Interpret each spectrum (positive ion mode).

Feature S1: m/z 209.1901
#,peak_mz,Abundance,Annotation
1,209.1901,1.000,precursor
2,117.9596,0.579,
3,135.1168,0.348,C10H15+ (loss of C4H10O)
4,107.0855,0.292,C8H11+ (loss of C6H14O)
5,95.0856,0.287,C7H11+ (loss of C7H14O)
6,125.0959,0.270,C8H13O+ (loss of C6H12)
7,153.1274,0.263,C10H17O+ (loss of C4H8)
8,84.9597,0.244,
9,85.1013,0.223,C6H13+ (loss of C8H12O)
10,83.0856,0.208,C6H11+ (loss of C8H14O)
11,135.9701,0.174,
12,109.1013,0.165,C8H13+ (loss of C6H12O)
13,121.1013,0.154,C9H13+ (loss of C5H12O)
14,81.0701,0.142,C6H9+ (loss of C8H16O)
15,111.0802,0.129,C7H11O+ (loss of C7H14)
16,191.1794,0.115,C14H23+ (loss of H2O)
17,93.0699,0.113,C7H9+ (loss of C7H16O)
18,167.1428,0.087,C11H19O+ (loss of C3H6)
19,194.1084,0.083,
20,118.9671,0.080,
21,97.1013,0.077,C7H13+ (loss of C7H12O)
22,167.0847,0.073,
23,185.9966,0.065,
24,79.0543,0.062,C6H7+ (loss of C8H18O)
25,83.0492,0.061,C5H7O+ (loss of C9H18)
26,97.0649,0.058,C6H9O+ (loss of C8H16)
27,135.0802,0.054,
28,139.1122,0.050,C9H15O+ (loss of C5H10)
Annotation: Ion formula C14H25O+; adduct and structure open. Elutes at 4.0 min.
Ranked candidates for C14H26O2 [M+H-H2O]+: 2,4,7,9-Tetramethyl-5-decyne-4,7-diol, CC(C)CC(C)(O)C#CC(C)(O)CC(C)C: 0.30; other: 0.70

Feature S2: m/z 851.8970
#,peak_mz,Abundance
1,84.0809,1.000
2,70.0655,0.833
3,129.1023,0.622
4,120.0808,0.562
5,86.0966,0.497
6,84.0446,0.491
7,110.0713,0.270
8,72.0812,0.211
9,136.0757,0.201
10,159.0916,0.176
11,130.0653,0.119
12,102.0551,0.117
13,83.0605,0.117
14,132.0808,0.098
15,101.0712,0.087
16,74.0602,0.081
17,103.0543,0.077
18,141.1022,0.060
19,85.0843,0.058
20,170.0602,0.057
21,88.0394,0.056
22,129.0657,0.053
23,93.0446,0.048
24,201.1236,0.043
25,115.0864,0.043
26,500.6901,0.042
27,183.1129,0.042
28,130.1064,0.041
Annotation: Low-mass fragments fit 159.0916 C10H11N2+, 141.1022 C7H13N2O+, 136.0757 C8H10NO+, 132.0808 C9H10N+, 130.0653 C9H8N+, 129.1023 C6H13N2O+, 129.0657 C5H9N2O2+, 120.0808 C8H10N+, 110.0713 C5H8N3+, 103.0543 C8H7+, 102.0551 C4H8NO2+, 101.0712 C4H9N2O+, 88.0394 C3H6NO2+, 86.0966 C5H12N+, 84.0809 C5H10N+, 84.0446 C4H6NO+, 83.0605 C4H7N2+, 74.0602 C3H8NO+, 72.0812 C4H10N+, 70.0655 C4H8N+. Elutes at 3.3 min.

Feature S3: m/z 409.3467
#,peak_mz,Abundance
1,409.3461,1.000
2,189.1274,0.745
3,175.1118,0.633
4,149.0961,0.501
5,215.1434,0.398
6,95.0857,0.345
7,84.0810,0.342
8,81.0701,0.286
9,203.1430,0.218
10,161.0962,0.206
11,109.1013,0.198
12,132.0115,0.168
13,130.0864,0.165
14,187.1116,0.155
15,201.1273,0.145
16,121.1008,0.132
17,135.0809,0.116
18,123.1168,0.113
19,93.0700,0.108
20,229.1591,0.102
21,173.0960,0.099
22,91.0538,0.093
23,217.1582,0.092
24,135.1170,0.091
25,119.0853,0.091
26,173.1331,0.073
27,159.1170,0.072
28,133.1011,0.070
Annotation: Low-mass fragments fit 173.1331 C13H17+, 159.1170 C12H15+, 149.0961 C10H13O+, 135.1170 C10H15+, 135.0809 C9H11O+, 133.1011 C10H13+, 130.0864 C6H12NO2+, 123.1168 C9H15+, 121.1008 C9H13+, 119.0853 C9H11+, 109.1013 C8H13+, 95.0857 C7H11+, 93.0700 C7H9+, 91.0538 C7H7+, 84.0810 C5H10N+, 81.0701 C6H9+. Elutes at 3.7 min.

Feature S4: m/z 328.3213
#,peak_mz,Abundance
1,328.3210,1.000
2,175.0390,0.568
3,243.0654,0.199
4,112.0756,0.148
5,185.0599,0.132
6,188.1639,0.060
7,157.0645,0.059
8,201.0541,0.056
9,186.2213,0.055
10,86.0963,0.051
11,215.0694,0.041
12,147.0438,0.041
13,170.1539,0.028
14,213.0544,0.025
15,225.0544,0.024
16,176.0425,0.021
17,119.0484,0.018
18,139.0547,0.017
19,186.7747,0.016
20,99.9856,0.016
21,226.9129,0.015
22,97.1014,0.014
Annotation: Tentative composition C20H42NO2+. Elutes at 3.7 min.

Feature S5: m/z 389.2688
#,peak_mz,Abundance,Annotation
1,389.2676,1.000,precursor
2,97.0649,0.991,C6H9O+
3,353.2478,0.621,C24H33O2+ (loss of 2 H2O)
4,109.0649,0.562,C7H9O+
5,371.2583,0.556,C24H35O3+ (loss of H2O)
6,335.2380,0.298,C24H31O+ (loss of 3 H2O)
7,159.1172,0.205,C12H15+
8,177.1278,0.192,C12H17O+
9,105.0697,0.186,C8H9+
10,133.1013,0.182,C10H13+
11,123.0803,0.175,C8H11O+
12,119.0853,0.162,C9H11+
13,81.0701,0.151,C6H9+
14,147.1168,0.151,C11H15+
15,107.0857,0.146,C8H11+
16,95.0853,0.142,C7H11+
17,149.0956,0.122,C10H13O+
18,197.1322,0.122,C15H17+ (loss of C9H20O4)
19,157.1009,0.121,C12H13+
20,171.1163,0.117,C13H15+
21,93.0698,0.114,C7H9+
22,121.0645,0.113,C8H9O+
23,145.1011,0.110,C11H13+
24,121.1011,0.108,C9H13+
25,131.0851,0.103,C10H11+
26,175.1113,0.101,C12H15O+
27,163.1113,0.099,C11H15O+
28,211.1481,0.088,C16H19+ (loss of C8H18O4)
Annotation: [M+H]+ of C24H36O4; a weak lead is 12beta-Hydroxy-3-oxochol-4-en-24-oic Acid, CC(CCC(=O)O)C1CCC2C3CCC4=CC(=O)CCC4(C)C3CC(O)C12C or something close to it. Class: Steroids and steroid derivatives. Elutes at 3.7 min.
Ranked candidates for C24H36O4 [M+H]+: 12beta-Hydroxy-3-oxochol-4-en-24-oic Acid, CC(CCC(=O)O)C1CCC2C3CCC4=CC(=O)CCC4(C)C3CC(O)C12C: 0.34; 7alpha-hydroxy-3-oxochol-4-en-24-oate, CC(CCC(=O)O)C1CCC2C3C(O)CC4=CC(=O)CCC4(C)C3CCC12C: 0.09; CC(CCC(=O)O)C1CCC2C3CCC4=CC(=O)CCC4(C)C3(O)CCC12C: 0.06; 6beta-Hydroxy-3-oxochol-4-en-24-oic Acid, CC(CCC(=O)O)C1CCC2C3CC(O)C4=CC(=O)CCC4(C)C3CCC12C: 0.06; other: 0.45

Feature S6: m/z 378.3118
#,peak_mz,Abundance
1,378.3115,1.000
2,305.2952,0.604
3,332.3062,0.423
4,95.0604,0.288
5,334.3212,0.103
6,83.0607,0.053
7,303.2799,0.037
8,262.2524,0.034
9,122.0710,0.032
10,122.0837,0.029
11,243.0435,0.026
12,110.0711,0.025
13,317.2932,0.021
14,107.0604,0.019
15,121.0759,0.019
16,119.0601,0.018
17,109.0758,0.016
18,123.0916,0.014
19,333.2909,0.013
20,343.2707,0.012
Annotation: Losses from the precursor: CO2 to 334.3212, CH2O2 to 332.3062. Candidate ion formulas, none certain: C22H40N3O2+, score 0.87. The first would be C22H39N3O2 as [M+H]+. Under C22H40N3O2+: fragment formulas: 334.3212 C21H40N3+, 332.3062 C21H38N3+, 305.2952 C20H37N2+, 303.2799 C20H35N2+, 262.2524 C18H32N+, 122.0710 C6H8N3+, 110.0711 C5H8N3+, 95.0604 C5H7N2+, 83.0607 C4H7N2+. Elutes at 3.7 min.

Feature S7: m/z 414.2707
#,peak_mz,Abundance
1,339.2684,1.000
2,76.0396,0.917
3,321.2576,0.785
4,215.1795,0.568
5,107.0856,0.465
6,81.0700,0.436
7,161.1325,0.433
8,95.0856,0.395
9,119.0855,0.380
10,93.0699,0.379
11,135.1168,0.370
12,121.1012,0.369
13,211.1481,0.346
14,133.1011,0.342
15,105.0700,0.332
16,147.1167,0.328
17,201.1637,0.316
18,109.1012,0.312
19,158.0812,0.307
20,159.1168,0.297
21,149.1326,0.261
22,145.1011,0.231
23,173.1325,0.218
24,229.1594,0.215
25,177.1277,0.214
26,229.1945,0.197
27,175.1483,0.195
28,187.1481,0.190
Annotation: Low-mass fragments fit 173.1325 C13H17+, 161.1325 C12H17+, 159.1168 C12H15+, 158.0812 C7H12NO3+, 149.1326 C11H17+, 147.1167 C11H15+, 145.1011 C11H13+, 135.1168 C10H15+, 133.1011 C10H13+, 121.1012 C9H13+, 119.0855 C9H11+, 109.1012 C8H13+, 107.0856 C8H11+, 105.0700 C8H9+, 95.0856 C7H11+, 93.0699 C7H9+, 81.0700 C6H9+, 76.0396 C2H6NO2+. Elutes at 3.6 min.

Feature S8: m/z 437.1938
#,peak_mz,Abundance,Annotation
1,437.1938,1.000,precursor
2,400.3300,0.130,
3,110.0713,0.121,
4,109.1013,0.097,C8H13+
5,81.0700,0.096,C6H9+
6,119.0856,0.080,C9H11+
7,145.1013,0.078,C11H13+
8,147.1169,0.077,C11H15+
9,121.1008,0.070,C9H13+
10,95.0856,0.066,C7H11+
11,156.0775,0.064,
12,159.1166,0.061,C12H15+
13,242.1995,0.055,
14,93.0698,0.053,C7H9+
15,382.3181,0.052,
16,133.1007,0.051,C10H13+
17,215.1789,0.049,C16H23+
18,107.0859,0.044,C8H11+
19,298.7715,0.044,
20,165.0910,0.044,C10H13O2+
21,131.0852,0.043,C10H11+
22,146.1044,0.042,
23,105.0694,0.041,C8H9+
24,169.1010,0.041,C13H13+
25,85.0649,0.039,C5H9O+
26,170.0704,0.039,C10H11NaO+•
27,326.3997,0.037,
Annotation: Tentative composition C24H30NaO6+. Elutes at 3.8 min.

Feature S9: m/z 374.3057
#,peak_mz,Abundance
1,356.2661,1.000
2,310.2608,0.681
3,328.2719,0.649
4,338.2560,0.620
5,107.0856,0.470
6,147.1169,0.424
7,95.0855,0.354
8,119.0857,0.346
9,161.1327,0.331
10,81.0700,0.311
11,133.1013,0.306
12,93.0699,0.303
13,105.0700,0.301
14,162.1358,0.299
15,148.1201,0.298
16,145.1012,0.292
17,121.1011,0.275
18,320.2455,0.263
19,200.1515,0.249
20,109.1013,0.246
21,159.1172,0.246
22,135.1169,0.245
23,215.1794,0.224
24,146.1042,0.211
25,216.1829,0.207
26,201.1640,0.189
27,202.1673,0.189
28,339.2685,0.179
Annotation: Losses from the precursor: H2O + NH3 to 339.2685. Low-mass fragments fit 161.1327 C12H17+, 159.1172 C12H15+, 147.1169 C11H15+, 145.1012 C11H13+, 135.1169 C10H15+, 133.1013 C10H13+, 121.1011 C9H13+, 119.0857 C9H11+, 109.1013 C8H13+, 107.0856 C8H11+, 105.0700 C8H9+, 95.0855 C7H11+, 93.0699 C7H9+, 81.0700 C6H9+. Elutes at 3.7 min.

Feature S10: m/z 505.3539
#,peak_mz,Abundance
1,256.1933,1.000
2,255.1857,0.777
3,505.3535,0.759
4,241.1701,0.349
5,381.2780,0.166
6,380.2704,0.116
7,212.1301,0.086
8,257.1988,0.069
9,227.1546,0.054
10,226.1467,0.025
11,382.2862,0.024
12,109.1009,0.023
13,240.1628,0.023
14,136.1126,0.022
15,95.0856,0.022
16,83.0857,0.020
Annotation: Candidate ion formulas, none certain: C31H45N4O2+, score 0.18. Elutes at 3.4 min.

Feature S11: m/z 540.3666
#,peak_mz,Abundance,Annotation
1,184.0734,1.000,C5H15NO4P+
2,104.1070,0.968,C5H14NO+
3,86.0966,0.350,C5H12N+
4,540.3663,0.280,precursor
5,124.9999,0.162,C2H6O4P+
6,522.3566,0.095,C26H53NO7P+ (loss of H2O)
7,71.0733,0.034,
8,499.2319,0.023,
Annotation: Likely formula C26H54NO8P ([M+H]+, ion C26H55NO8P+). Elutes at 3.7 min.

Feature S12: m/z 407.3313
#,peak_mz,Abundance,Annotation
1,86.0602,1.000,
2,407.3298,0.437,precursor
3,145.1010,0.374,C11H13+
4,201.1637,0.365,C15H21+
5,107.0856,0.360,C8H11+
6,205.1585,0.325,C14H21O+
7,187.1480,0.324,C14H19+
8,159.1171,0.306,C12H15+
9,95.0855,0.295,C7H11+
10,173.1327,0.284,C13H17+
11,119.0855,0.255,C9H11+
12,121.1011,0.201,C9H13+
13,133.1013,0.197,C10H13+
14,105.0697,0.193,C8H9+
15,81.0702,0.186,C6H9+
16,189.1638,0.164,C14H21+
17,177.1636,0.162,C13H21+
18,199.1479,0.162,C15H19+
19,109.1012,0.154,C8H13+
20,185.1326,0.142,C14H17+
21,131.0855,0.138,C10H11+
22,175.1482,0.126,C13H19+
23,135.1168,0.122,C10H15+
24,203.1431,0.119,C14H19O+
25,93.0699,0.112,C7H9+
26,79.0545,0.111,C6H7+
27,147.1170,0.104,C11H15+
28,157.1011,0.098,C12H13+
Annotation: Ion formula C29H43O+; adduct and structure open. Elutes at 3.7 min.

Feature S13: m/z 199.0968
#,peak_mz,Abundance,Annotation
1,199.0977,1.000,precursor
2,81.0337,0.387,C5H5O+ (loss of C5H10O3)
3,109.0286,0.233,C6H5O2+ (loss of C4H10O2)
4,113.0598,0.215,C6H9O2+ (loss of C4H6O2)
5,95.0492,0.204,C6H7O+ (loss of C4H8O3)
6,139.0389,0.173,C7H7O3+ (loss of C3H8O)
7,99.0441,0.145,C5H7O2+ (loss of C5H8O2)
8,141.0547,0.139,C7H9O3+ (loss of C3H6O)
9,97.0648,0.132,C6H9O+ (loss of C4H6O3)
10,158.1540,0.131,
11,125.0599,0.117,C7H9O2+ (loss of C3H6O2)
12,125.0024,0.115,
13,87.0443,0.101,C4H7O2+ (loss of C6H8O2)
14,124.0522,0.085,C7H8O2+•
15,127.0387,0.078,C6H7O3+ (loss of C4H8O)
16,71.0495,0.070,C4H7O+ (loss of C6H8O3)
17,140.0468,0.062,C7H8O3+•
18,139.0755,0.060,C8H11O2+ (loss of C2H4O2)
19,73.0650,0.055,C4H9O+ (loss of C6H6O3)
20,93.0575,0.052,
21,106.0651,0.049,
22,74.0966,0.049,
23,167.0706,0.048,C9H11O3+ (loss of CH4O)
24,111.0439,0.046,C6H7O2+ (loss of C4H8O2)
25,125.0233,0.044,C6H5O3+ (loss of C4H10O)
26,121.0650,0.041,C8H9O+ (loss of C2H6O3)
27,85.0651,0.038,C5H9O+ (loss of C5H6O3)
28,97.0078,0.037,
Annotation: Likely formula C10H14O4 ([M+H]+, ion C10H15O4+). Elutes at 3.4 min.
Ranked candidates for C10H14O4 [M+H]+: 2-[5-(methoxymethyl)furan-2-yl]-1,3-dioxane, COCc1ccc(C2OCCCO2)o1: 0.19; other: 0.81

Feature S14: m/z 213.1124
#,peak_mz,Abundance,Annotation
1,141.0546,1.000,C7H9O3+ (loss of C4H8O)
2,73.0651,0.797,C4H9O+ (loss of C7H8O3)
3,139.0389,0.785,C7H7O3+ (loss of C4H10O)
4,213.1120,0.748,precursor
5,109.0284,0.271,C6H5O2+ (loss of C5H12O2)
6,97.0648,0.201,C6H9O+ (loss of C5H8O3)
7,81.0337,0.199,C5H5O+ (loss of C6H12O3)
8,124.0517,0.178,C7H8O2+•
9,140.0466,0.111,C7H8O3+•
10,125.0597,0.110,C7H9O2+ (loss of C4H8O2)
11,95.0494,0.101,C6H7O+ (loss of C5H10O3)
12,111.0440,0.091,C6H7O2+ (loss of C5H10O2)
13,113.0597,0.065,C6H9O2+ (loss of C5H8O2)
14,93.0699,0.055,C7H9+ (loss of C4H8O4)
15,88.0755,0.050,
16,71.0495,0.042,C4H7O+ (loss of C7H10O3)
17,85.0649,0.033,
18,181.0855,0.029,
19,97.0286,0.027,
20,93.0335,0.027,
21,195.1332,0.026,
22,129.0477,0.026,
23,127.0753,0.026,
24,83.0491,0.025,
25,123.0435,0.021,
26,157.1013,0.021,
Annotation: Likely formula C11H16O4 ([M+H]+, ion C11H17O4+). Elutes at 3.5 min.

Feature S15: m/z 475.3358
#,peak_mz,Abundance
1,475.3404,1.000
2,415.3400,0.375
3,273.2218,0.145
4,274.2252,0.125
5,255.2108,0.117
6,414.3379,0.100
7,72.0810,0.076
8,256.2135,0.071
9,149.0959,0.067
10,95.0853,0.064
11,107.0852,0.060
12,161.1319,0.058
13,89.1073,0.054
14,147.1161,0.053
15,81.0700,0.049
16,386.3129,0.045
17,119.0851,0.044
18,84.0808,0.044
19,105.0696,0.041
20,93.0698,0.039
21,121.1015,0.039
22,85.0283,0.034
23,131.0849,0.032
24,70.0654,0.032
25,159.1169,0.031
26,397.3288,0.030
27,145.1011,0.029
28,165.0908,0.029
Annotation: Low-mass fragments fit 161.1319 C12H17+, 159.1169 C12H15+, 149.0959 C10H13O+, 145.1011 C11H13+, 121.1015 C9H13+, 119.0851 C9H11+, 107.0852 C8H11+, 105.0696 C8H9+, 95.0853 C7H11+, 93.0698 C7H9+, 89.1073 C4H13N2+, 85.0283 C4H5O2+, 84.0808 C5H10N+, 81.0700 C6H9+, 72.0810 C4H10N+, 70.0654 C4H8N+. Elutes at 3.5 min.

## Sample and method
Organisms in the study include: Homo sapiens, Solanum lycopersicum
MS platform: Q Exactive
Material: mixture of extracts
Extract: 70/30 methanol/water, SPE
Method: C18-RTshift chromatography, positive mode, Q Exactive
Group: mixture percent fecal 1_fecal 2_tomato_serum: 0_25_0_75
Title: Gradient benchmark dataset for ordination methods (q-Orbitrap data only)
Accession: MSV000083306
